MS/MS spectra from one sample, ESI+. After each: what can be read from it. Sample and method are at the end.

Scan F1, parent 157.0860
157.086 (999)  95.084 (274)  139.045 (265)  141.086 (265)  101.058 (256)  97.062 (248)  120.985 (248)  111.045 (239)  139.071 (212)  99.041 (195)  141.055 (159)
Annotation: Best ion formula, uncertain: C8H13O3+. Retention time: 1.2 min.

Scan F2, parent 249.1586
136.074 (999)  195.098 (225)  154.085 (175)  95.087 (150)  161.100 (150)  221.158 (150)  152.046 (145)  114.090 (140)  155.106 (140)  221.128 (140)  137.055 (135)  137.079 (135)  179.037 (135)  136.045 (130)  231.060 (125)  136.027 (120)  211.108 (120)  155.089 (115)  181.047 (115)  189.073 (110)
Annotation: The ion is C12H22N2NaO2+. This scan alone may not settle the call. Retention time: 1.4 min.

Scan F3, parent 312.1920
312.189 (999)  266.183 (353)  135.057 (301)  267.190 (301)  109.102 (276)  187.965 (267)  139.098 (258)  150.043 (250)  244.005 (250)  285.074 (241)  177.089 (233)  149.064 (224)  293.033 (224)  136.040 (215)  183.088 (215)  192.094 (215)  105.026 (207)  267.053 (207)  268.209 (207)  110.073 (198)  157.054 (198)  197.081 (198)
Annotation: No confident match or formula. Retention time: 1.6 min.

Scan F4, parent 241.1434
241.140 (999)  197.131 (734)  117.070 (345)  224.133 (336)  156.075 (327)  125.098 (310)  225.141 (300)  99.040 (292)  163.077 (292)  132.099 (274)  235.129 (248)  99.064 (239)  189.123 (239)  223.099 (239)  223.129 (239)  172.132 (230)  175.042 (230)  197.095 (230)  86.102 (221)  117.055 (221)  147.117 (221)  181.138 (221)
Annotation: By mass alone: 125.098 C8H13O+. Retention time: 2.2 min.

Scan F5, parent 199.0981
181.086 (999)(C10H13O3+ (H2O lost))  199.098 (315)(C10H15O4+ (precursor))  163.075 (240)(C10H11O2+ (2 H2O lost))  113.094 (160)(C7H13O+ (C3H2O3 lost))  162.091 (155)  135.079 (150)(C9H11O+ (CH2O2 + H2O lost))  95.045 (140)  182.134 (140)  123.081 (135)(C8H11O+ (C2H4O3 lost))  99.042 (130)(C5H7O2+)  181.120 (130)  174.039 (125)  182.092 (120)  93.068 (115)  151.041 (115)  113.060 (110)(C6H9O2+ (C4H6O2 lost))  152.039 (110)  180.078 (110)  96.049 (105)  162.068 (100)  137.142 (95)  163.050 (95)
Annotation: Best ion formula, uncertain: C10H15O4+. Retention time: 2.3 min.

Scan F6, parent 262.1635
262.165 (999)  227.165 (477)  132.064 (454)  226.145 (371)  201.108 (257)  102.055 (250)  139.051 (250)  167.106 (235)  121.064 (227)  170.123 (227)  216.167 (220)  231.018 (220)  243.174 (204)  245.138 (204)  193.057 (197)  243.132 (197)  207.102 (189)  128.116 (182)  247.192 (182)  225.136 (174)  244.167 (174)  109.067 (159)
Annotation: Losses from the precursor: NH3 to 245.138. By mass alone: 132.064 C5H10NO3+, 102.055 C4H8NO2+. Retention time: 2.3 min.

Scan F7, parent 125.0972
125.096 (999)(C8H13O+ (precursor))  107.087 (482)(C8H11+ (H2O lost))  93.067 (251)  81.069 (204)(C6H9+ (C2H4O lost))
Annotation: C8H13O+; most likely C8H12O as [M+H]+. No structure assigned. Retention time: 2.5 min.
Structure candidates for C8H12O [M+H]+, most likely first: 1-Ethynylcyclohexanol, C#CC1(O)CCCCC1 (0.18) | 2-cyclohexa-1,5-dien-1-ylethanol, OCCC1=CCCC=C1 (0.06) | 2,2-dimethylcyclohex-3-en-1-one, CC1(C)C=CCCC1=O (0.04) | something else (0.72)

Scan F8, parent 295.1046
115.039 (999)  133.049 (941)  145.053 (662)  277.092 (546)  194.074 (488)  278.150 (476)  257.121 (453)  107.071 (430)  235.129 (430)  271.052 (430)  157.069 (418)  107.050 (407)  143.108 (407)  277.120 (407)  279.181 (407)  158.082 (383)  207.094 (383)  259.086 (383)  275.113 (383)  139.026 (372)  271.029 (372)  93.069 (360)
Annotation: Best ion formula, uncertain: C11H19O9+. This scan alone may not settle the call. Some main peaks are unassigned, so the spectrum may be mixed. Retention time: 2.6 min.

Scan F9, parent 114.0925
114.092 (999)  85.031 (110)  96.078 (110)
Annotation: The ion is C6H12NO+. This scan alone may not settle the call. Retention time: 2.6 min.

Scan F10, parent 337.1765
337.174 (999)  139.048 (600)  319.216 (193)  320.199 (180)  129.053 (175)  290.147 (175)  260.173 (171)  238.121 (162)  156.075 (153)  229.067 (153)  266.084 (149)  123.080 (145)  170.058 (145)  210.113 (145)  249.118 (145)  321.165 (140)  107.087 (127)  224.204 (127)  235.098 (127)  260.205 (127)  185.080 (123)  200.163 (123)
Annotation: By mass alone: 107.087 C8H11+. Retention time: 2.7 min.

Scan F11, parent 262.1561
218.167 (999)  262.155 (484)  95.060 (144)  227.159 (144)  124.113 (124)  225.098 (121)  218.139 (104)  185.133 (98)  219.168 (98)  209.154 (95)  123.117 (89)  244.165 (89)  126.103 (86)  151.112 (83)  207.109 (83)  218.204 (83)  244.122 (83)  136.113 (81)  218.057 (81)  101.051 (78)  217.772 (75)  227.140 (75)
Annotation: Losses from the precursor: CO2 to 218.167. By mass alone: 136.113 C9H14N+, 124.113 C8H14N+. Tentative formulas, best first: C14H20N3O2+, score 0.17. Retention time: 2.8 min.

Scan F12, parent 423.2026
167.070 (999)(C9H11O3+)  355.154 (259)(C21H23O5+ (CH8O3 lost))  405.191 (255)(C22H29O7+ (H2O lost))  163.076 (177)(C10H11O2+)  237.110 (118)(C13H17O4+)  193.086 (115)(C11H13O3+)  387.180 (101)(C22H27O6+ (2 H2O lost))  168.075 (78)  161.065 (73)  201.092 (73)(C13H13O2+)  388.182 (64)  177.086 (61)  356.157 (61)  219.100 (59)(C13H15O3+)  187.076 (55)(C12H11O2+)  173.104 (54)  233.120 (47)(C14H17O3+)  181.084 (44)(C10H13O3+)  179.069 (42)(C10H11O3+)  175.073 (40)  403.223 (40)  75.045 (36)
Annotation: [M+H]+ of C22H30O8; best candidate, uncertain: 5,5'-Dimethoxysecoisolariciresinol, COc1cc(CC(CO)C(CO)Cc2cc(OC)c(O)c(OC)c2)cc(OC)c1O. Class: Dibenzylbutane lignans. Retention time: 3.0 min.
Structure candidates for C22H30O8 [M+H]+, most likely first: 5,5'-Dimethoxysecoisolariciresinol, COc1cc(CC(CO)C(CO)Cc2cc(OC)c(O)c(OC)c2)cc(OC)c1O (0.56) | something else (0.44)

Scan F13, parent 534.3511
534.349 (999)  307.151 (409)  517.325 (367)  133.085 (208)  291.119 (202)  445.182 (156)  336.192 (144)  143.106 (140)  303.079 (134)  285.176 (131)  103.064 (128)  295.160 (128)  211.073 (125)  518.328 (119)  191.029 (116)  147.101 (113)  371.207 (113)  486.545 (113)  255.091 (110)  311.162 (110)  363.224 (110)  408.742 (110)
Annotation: Best ion formula, uncertain: C23H52NO12+. This scan alone may not settle the call. Retention time: 3.1 min.

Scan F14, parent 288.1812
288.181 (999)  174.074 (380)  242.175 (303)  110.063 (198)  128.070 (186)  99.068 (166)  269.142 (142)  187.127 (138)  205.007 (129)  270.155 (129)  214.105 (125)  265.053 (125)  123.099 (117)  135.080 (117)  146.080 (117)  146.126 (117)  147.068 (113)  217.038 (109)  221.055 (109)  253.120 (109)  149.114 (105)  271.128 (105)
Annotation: Losses from the precursor: CH2O2 to 242.175. By mass alone: 146.080 C6H12NO3+. Retention time: 3.1 min.

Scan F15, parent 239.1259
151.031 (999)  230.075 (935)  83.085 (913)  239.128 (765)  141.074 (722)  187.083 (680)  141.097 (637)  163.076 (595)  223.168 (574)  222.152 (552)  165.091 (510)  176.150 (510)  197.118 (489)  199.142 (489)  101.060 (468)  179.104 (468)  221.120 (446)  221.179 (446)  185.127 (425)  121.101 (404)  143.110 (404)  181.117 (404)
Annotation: Losses from the precursor: C2H4O2 to 179.104. By mass alone: 83.085 C6H11+. Retention time: 3.2 min.

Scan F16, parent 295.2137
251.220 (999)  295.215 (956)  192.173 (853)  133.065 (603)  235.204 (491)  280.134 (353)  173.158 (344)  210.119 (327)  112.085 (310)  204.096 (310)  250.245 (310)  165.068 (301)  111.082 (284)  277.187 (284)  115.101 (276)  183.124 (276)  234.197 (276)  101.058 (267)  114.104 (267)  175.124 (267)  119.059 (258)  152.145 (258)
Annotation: By mass alone: 152.145 C10H18N+. Retention time: 3.7 min.

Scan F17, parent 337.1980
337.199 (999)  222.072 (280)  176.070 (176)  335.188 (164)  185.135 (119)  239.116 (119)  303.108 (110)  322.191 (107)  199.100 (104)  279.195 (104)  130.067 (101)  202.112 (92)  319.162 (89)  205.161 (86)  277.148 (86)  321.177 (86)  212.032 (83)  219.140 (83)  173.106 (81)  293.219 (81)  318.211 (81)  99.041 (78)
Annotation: Best ion formula, uncertain: C17H30NaO5+. This ion alone may not settle the call. Retention time: 3.7 min.

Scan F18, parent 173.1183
155.108 (999)(C9H15O2+ (H2O lost))  95.085 (278)(C7H11+ (C2H6O3 lost))  137.097 (156)(C9H13O+ (2 H2O lost))  156.113 (114)  109.101 (95)(C8H13+ (CH2O2 + H2O lost))  173.115 (65)(C9H17O3+ (precursor))  119.074 (63)  151.090 (62)  119.081 (60)  155.152 (60)  91.061 (58)  156.096 (58)  81.068 (54)  105.067 (52)  137.130 (49)  125.096 (47)(C8H13O+ (CH4O2 lost))  93.065 (46)  120.091 (46)  138.107 (46)  155.146 (46)  96.091 (44)  115.034 (44)
Annotation: C9H17O3+; most likely C9H16O3 as [M+H]+. No structure assigned. This scan alone may not settle the call. Retention time: 3.8 min.
Structure candidates for C9H16O3 [M+H]+, most likely first: Hexacyclonate, O=C(O)CC1(CO)CCCCC1 (0.20) | 6-(2-hydroxybutyl)oxan-2-one, CCC(O)CC1CCCC(=O)O1 (0.07) | FA 9:1+1O, O=CCCCCCCCC(=O)O (0.07) | 8-oxo-nonanoic acid, CC(=O)CCCCCCC(=O)O (0.06) | something else (0.60)

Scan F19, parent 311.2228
293.213 (999)(C18H29O3+ (H2O lost))  311.224 (736)(C18H31O4+ (precursor))  211.171 (633)(C13H23O2+)  275.202 (459)(C18H27O2+ (2 H2O lost))  127.113 (390)(C8H15O+)  155.109 (380)  125.096 (325)(C8H13O+)  169.122 (260)(C10H17O2+)  165.129 (236)(C11H17O+)  189.126 (229)  294.219 (226)  175.148 (188)(C13H19+)  107.084 (185)(C8H11+)  193.161 (181)(C13H21O+)  197.115 (161)(C11H17O3+)  295.195 (157)  199.091 (154)  109.098 (144)  199.027 (144)  147.124 (133)  126.102 (127)  211.135 (123)(C12H19O3+)
Annotation: Best ion formula, uncertain: C18H31O4+. Retention time: 3.8 min.

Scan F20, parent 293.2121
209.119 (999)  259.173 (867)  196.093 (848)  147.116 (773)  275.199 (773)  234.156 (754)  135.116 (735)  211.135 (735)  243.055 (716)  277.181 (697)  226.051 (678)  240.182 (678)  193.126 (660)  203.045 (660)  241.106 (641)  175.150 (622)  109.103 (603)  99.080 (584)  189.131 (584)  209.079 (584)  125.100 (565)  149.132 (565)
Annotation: Best ion formula, uncertain: C18H29O3+. This scan alone may not settle the call. Some main peaks are unassigned, so the spectrum may be mixed. Retention time: 3.8 min.

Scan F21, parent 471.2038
309.149 (999)(C20H21O3+)  310.155 (436)  137.059 (229)(C8H9O2+)  455.254 (164)  189.055 (160)(C11H9O3+)  278.098 (144)  183.079 (138)(C13H11O+)  433.293 (134)  171.107 (121)  131.091 (118)  277.178 (115)(C17H25O3+)  304.111 (115)  138.066 (111)  148.082 (111)  176.084 (111)  250.138 (111)  275.084 (111)  188.076 (108)  195.143 (108)  216.112 (108)  235.031 (108)  372.102 (108)
Annotation: Best ion formula, uncertain: C26H31O8+. This scan alone may not settle the call. Retention time: 4.0 min.

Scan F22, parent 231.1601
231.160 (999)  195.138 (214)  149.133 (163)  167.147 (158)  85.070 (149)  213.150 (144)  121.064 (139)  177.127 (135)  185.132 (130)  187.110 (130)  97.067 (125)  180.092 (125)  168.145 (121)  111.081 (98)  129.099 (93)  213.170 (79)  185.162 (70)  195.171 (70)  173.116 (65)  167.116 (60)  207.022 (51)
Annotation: The ion is C12H23O4+. This scan alone may not settle the call. Retention time: 4.3 min.

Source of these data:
Organism: Homo sapiens
Mass spectrometer: maXis
Preparation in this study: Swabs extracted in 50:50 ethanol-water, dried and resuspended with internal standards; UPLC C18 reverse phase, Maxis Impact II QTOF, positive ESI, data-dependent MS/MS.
This injection: time: Week 11; clinical group: healthy; material: skin swab, upper back; method: reverse phase C18, positive ESI, Maxis Impact II
Study: Lululemon clothes study
